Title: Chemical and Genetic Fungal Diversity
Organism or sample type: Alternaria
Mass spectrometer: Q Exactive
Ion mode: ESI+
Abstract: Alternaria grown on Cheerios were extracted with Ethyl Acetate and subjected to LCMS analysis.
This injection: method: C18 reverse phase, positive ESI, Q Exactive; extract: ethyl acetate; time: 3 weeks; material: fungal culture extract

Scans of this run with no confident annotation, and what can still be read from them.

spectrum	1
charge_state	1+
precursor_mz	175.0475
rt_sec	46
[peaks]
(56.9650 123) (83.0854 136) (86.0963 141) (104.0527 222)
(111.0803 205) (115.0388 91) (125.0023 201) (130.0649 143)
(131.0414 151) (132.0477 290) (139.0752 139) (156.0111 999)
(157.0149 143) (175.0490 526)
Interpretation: Fragments with one fitting formula: 115.0388 C5H7O3+. No confident formula. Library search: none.

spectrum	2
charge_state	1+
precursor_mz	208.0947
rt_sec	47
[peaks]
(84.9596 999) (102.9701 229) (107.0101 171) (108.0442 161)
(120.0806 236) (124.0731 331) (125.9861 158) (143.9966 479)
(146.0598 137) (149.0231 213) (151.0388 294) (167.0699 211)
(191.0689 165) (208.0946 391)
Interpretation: Precursor loses NH3 to 191.0689. Tentative composition C9H15NNaO3+. This ion alone may not settle the call.

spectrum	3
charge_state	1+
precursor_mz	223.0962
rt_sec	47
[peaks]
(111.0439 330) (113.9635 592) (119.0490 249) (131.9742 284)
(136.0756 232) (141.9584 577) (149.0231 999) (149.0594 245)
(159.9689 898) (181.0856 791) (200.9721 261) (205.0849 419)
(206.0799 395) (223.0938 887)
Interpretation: Precursor loses H2O to 205.0849, C2H2O to 181.0856. Fragments with one fitting formula: 111.0439 C6H7O2+. No confident formula. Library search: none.

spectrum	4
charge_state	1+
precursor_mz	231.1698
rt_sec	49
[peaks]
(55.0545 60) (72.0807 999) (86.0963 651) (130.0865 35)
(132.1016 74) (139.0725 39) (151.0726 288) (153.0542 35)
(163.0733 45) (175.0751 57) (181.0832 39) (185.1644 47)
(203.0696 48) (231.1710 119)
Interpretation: Peaks explained: 132.1016 C6H14NO2+, 86.0963 C5H12N+, 72.0807 C4H10N+, 55.0545 C4H7+. C11H23N2O3+; most likely C11H22N2O3 as [M+H]+. No structure assigned. Class: Carboxylic acids and derivatives.
Ranked candidates for C11H22N2O3 [M+H]+: 14% Valylleucine, CC(C)CC(NC(=O)C(N)C(C)C)C(=O)O | 6% ValylIsoleucine, CCC(C)C(NC(=O)C(N)C(C)C)C(=O)O | 80% not listed

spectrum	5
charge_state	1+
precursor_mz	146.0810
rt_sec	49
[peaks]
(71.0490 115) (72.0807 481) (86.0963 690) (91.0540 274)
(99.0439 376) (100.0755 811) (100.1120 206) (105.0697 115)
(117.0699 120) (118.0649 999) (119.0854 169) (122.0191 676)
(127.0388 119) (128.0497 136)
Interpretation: Precursor loses CH2O2 to 100.0755, C2H2O3 to 72.0807, C2H5NO2 to 71.0490. Main product ions: 100.0755 C5H10NO+, 99.0439 C5H7O2+, 72.0807 C4H10N+, 71.0490 C4H7O+. C6H12NO3+; most likely C6H11NO3 as [M+H]+. No structure assigned.

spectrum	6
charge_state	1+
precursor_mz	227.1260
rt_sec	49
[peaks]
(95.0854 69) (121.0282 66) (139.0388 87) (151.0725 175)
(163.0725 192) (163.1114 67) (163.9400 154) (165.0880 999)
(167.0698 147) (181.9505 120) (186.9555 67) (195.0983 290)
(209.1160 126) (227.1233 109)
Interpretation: Precursor loses H2O to 209.1160. Fragments with one fitting formula: 163.1114 C11H15O+, 139.0388 C7H7O3+, 95.0854 C7H11+. No confident formula. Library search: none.

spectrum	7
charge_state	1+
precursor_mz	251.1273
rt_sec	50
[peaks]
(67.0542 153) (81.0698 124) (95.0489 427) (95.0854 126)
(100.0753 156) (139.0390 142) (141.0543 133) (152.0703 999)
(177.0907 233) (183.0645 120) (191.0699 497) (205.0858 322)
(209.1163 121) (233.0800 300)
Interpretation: Precursor loses C2H2O to 209.1163, C2H6O to 205.0858, C5H8 to 183.0645. Fragment formulas: 205.0858 C12H13O3+, 191.0699 C11H11O3+, 177.0907 C11H13O2+, 95.0489 C6H7O+. C14H19O4+; most likely C14H18O4 as [M+H]+. No structure assigned.

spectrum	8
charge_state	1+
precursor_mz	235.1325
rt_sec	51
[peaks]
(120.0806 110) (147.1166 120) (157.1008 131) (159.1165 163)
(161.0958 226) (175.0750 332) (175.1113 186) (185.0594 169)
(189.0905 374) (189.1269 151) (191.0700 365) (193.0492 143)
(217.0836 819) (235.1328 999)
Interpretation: Precursor loses CH2O2 to 189.1269, C2H6O to 189.0905, C2H4O2 to 175.1113. Fragments with one fitting formula: 159.1165 C12H15+, 157.1008 C12H13+, 147.1166 C11H15+. No confident formula. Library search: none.

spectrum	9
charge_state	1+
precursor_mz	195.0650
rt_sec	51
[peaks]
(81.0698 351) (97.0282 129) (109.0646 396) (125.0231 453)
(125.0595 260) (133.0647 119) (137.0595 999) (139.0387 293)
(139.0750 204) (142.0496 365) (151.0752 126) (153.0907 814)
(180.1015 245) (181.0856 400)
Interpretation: Precursor loses CO2 to 151.0752, C3H2O3 to 109.0646. C10H11O4+; most likely C10H10O4 as [M+H]+. No structure assigned.

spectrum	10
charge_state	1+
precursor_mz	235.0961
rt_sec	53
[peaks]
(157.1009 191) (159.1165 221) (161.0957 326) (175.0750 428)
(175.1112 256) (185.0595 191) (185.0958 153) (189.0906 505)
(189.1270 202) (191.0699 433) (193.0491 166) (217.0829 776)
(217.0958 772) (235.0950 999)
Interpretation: Precursor loses C3H6 to 193.0491, CH2O2 to 189.0906, C2H4O2 to 175.0750, C2H2O3 to 161.0957. Fragments with one fitting formula: 159.1165 C12H15+, 157.1009 C12H13+. No confident formula. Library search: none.

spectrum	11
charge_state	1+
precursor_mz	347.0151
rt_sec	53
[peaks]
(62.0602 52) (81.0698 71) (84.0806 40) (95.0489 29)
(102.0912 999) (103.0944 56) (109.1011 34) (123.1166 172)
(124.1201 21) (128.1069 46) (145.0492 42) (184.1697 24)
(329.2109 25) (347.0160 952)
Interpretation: Fragments with one fitting formula: 123.1166 C9H15+, 102.0912 C5H12NO+, 81.0698 C6H9+, 62.0602 C2H8NO+. Tentative formulas, best first: C13H17BrClN2O2+ (score 0.17, explains 72%). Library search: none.

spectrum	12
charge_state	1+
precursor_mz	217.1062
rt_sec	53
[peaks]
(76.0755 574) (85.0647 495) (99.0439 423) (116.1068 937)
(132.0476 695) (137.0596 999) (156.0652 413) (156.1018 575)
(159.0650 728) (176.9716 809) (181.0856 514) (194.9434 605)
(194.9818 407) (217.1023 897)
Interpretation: Precursor loses 2 H2O to 181.0856, C5H8O4 to 85.0647. Fragments with one fitting formula: 159.0650 C7H11O4+, 156.1018 C8H14NO2+, 99.0439 C5H7O2+, 85.0647 C5H9O+, 76.0755 C3H10NO+. No confident formula. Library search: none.

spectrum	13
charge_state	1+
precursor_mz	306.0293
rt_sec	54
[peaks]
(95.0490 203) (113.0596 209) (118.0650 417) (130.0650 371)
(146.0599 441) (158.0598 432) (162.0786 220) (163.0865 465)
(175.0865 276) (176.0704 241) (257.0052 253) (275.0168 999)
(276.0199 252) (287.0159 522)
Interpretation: Fragments with one fitting formula: 130.0650 C9H8N+, 118.0650 C8H8N+, 113.0596 C6H9O2+, 95.0490 C6H7O+. No confident formula. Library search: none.

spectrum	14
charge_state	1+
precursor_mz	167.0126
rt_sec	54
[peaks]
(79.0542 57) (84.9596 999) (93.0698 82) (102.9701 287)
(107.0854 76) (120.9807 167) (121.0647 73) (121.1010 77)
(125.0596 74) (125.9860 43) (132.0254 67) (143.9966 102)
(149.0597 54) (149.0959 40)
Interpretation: Reads as inorganic or metal-containing ion.

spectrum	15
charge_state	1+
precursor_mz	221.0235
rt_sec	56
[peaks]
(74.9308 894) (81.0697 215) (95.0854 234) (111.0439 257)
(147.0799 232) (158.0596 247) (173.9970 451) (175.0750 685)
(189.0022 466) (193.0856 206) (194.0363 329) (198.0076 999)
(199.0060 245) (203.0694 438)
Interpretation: Reads as calcium adduct ion (CaC5H12N3O2Cl+).

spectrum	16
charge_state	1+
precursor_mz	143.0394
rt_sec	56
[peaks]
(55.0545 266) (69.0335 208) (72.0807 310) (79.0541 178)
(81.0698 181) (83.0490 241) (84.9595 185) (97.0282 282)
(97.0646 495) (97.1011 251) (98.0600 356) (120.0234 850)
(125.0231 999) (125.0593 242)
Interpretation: Fragments with one fitting formula: 98.0600 C5H8NO+, 97.0646 C6H9O+, 83.0490 C5H7O+, 81.0698 C6H9+, 69.0335 C4H5O+. No confident formula. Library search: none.

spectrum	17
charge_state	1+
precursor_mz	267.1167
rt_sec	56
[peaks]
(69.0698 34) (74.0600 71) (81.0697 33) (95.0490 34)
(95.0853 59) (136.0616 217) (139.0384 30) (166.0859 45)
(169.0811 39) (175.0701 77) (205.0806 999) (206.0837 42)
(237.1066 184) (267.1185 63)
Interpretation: Precursor loses CH2O to 237.1066. C8H16N6NaO3+; most likely C8H16N6O3 as [M+Na]+. No structure assigned. A better scan would help confirm this.
Ranked candidates for C8H16N6O3 [M+Na]+: 29% COCN(COC)c1nc(N)nc(NCO)n1 | 6% COCNc1nc(NCO)nc(NCOC)n1 | 3% COCNc1nc(N)nc(N(CO)COC)n1 | 62% not listed

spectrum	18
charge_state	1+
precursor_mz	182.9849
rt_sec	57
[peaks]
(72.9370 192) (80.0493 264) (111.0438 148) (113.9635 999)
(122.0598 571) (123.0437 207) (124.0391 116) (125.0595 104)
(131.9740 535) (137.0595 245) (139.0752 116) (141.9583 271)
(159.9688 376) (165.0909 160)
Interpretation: Reads as iron adduct ion (FeC5H7N2O2+). A better scan would help confirm this.

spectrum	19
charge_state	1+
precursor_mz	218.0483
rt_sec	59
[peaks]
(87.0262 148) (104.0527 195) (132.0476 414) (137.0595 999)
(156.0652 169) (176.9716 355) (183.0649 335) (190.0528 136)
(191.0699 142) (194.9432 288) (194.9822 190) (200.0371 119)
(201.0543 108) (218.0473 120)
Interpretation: Precursor loses H2O to 200.0371, CO to 190.0528, C3H2O3 to 132.0476. Tentative composition C8H12NO4S+. A better scan would help confirm this.

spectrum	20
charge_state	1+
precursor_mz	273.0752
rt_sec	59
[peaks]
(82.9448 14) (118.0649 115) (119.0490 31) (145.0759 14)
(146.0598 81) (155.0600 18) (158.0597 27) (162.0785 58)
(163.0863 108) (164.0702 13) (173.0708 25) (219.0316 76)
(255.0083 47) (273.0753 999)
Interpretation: Reads as calcium adduct ion (CaC9H17N2O5+).

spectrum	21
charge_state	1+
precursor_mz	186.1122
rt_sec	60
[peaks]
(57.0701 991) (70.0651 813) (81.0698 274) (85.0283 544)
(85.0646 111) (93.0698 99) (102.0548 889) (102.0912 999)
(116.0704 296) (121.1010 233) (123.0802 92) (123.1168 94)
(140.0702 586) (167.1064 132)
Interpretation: Precursor loses C2H6O to 140.0702, C5H7NO3 to 57.0701. C9H16NO3+; most likely C9H15NO3 as [M+H]+. No structure assigned.

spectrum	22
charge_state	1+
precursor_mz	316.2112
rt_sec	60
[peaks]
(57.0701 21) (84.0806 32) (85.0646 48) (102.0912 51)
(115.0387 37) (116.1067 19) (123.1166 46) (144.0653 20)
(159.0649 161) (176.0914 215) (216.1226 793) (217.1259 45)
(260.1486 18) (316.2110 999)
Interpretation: Main product ions: 216.1226 C10H18NO4+, 176.0914 C7H14NO4+, 159.0649 C7H11O4+, 102.0912 C5H12NO+. [M+H]+ of C16H29NO5; best candidate, uncertain: COC(=O)CCC(=O)OCCN1C(C)(C)CC(O)CC1(C)C.
Ranked candidates for C16H29NO5 [M+H]+: 66% COC(=O)CCC(=O)OCCN1C(C)(C)CC(O)CC1(C)C | 6% C=C(CC(=O)OC)OOCCN1C(C)(C)CC(O)CC1(C)C | 3% COC(=O)CCC(=O)OCCN1C(C)(C)CCC(O)C1(C)C | 25% not listed

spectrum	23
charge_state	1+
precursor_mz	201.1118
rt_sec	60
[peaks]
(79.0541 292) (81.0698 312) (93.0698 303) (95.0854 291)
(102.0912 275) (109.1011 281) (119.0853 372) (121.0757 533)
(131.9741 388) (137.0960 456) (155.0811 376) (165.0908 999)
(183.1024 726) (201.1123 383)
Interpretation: Precursor loses H2O to 183.1024, 2 H2O to 165.0908, CH2O2 + H2O to 137.0960. C10H17O4+; most likely C10H16O4 as [M+H]+. No structure assigned.

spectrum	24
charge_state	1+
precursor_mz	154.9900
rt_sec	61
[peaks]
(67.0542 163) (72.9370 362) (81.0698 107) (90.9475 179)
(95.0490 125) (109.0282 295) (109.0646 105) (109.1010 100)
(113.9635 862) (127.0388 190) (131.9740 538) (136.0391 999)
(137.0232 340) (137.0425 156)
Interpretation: Reads as iron adduct ion (FeC4H7N2O+).

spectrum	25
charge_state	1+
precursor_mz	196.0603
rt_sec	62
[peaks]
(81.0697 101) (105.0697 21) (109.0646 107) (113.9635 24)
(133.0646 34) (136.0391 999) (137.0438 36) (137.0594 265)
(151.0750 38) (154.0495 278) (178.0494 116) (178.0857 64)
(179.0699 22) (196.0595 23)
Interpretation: Precursor loses H2O to 178.0494, C2H2O to 154.0495, C2H4O2 to 136.0391. [M+H]+ of C9H9NO4; a weak lead is N-Acetyl Mesalazine, CC(=O)Nc1ccc(O)c(C(=O)O)c1 or something close to it. Class: Benzene and substituted derivatives.
Ranked candidates for C9H9NO4 [M+H]+: 9% 4-acetamidosalicylic acid, CC(=O)Nc1ccc(C(=O)O)c(O)c1 | 7% N-Acetyl Mesalazine, CC(=O)Nc1ccc(O)c(C(=O)O)c1 | 3% 3-Acetamido-4-hydroxybenzoic acid, CC(=O)Nc1cc(C(=O)O)ccc1O | 81% not listed

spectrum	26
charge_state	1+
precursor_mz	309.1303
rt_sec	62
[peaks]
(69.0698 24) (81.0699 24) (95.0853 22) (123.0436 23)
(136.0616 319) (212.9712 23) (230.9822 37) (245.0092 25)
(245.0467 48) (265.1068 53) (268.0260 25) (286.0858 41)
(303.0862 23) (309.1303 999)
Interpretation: Tentative composition C14H22NaO6+. This ion alone may not settle the call.

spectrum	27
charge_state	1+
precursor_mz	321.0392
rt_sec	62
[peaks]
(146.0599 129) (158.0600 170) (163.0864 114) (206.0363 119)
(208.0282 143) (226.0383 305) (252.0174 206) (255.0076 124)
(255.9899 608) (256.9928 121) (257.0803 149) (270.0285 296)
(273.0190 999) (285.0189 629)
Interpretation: Precursor loses 2 H2O to 285.0189. Fragment formulas: 285.0189 C12H11Cl2N2O2+, 273.0190 C11H11Cl2N2O2+. [M+H]+ of C12H14Cl2N2O4; a weak lead is NC(=O)c1ccc(C(O)C(CO)NC(=O)C(Cl)Cl)cc1 or something close to it.
Ranked candidates for C12H14Cl2N2O4 [M+H]+: 41% NC(=O)c1ccc(C(O)C(CO)NC(=O)C(Cl)Cl)cc1 | 59% not listed

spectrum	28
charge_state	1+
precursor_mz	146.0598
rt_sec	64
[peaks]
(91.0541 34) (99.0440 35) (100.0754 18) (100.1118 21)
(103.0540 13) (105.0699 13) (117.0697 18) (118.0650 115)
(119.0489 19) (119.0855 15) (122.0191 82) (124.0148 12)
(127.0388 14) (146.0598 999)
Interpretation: Precursor loses HCN to 119.0489, CO to 118.0650, HNCO to 103.0540. Main product ions: 119.0489 C8H7O+, 118.0650 C8H8N+, 103.0540 C8H7+, 91.0541 C7H7+. Tentative composition C9H8NO+.

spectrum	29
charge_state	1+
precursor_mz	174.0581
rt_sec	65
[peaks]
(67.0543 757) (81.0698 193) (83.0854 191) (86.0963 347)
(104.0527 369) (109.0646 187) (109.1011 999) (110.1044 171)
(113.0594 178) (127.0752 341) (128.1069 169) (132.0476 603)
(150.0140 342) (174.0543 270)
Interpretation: Precursor loses C2H2O to 132.0476. C7H12NO2S+; most likely C7H11NO2S as [M+H]+. No structure assigned. A better scan would help confirm this.
Ranked candidates for C7H11NO2S [M+H]+: 19% N-[(3R,4S)-4-methyl-2-oxothiolan-3-yl]acetamide, CC(=O)NC1C(=O)SCC1C | 81% not listed
